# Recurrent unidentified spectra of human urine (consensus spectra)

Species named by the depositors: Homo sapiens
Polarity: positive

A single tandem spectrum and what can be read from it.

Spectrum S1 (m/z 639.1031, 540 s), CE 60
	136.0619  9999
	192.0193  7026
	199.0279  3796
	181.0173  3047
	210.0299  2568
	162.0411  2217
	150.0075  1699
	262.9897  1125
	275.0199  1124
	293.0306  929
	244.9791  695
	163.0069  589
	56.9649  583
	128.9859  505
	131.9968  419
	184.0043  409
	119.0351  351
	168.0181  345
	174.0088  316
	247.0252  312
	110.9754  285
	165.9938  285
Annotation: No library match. No confident formula. Low-mass fragments fit 162.0411 C6H4N5O+, 136.0619 C5H6N5+. Often a marker: 136.0619 (protonated adenine); isomers are possible.
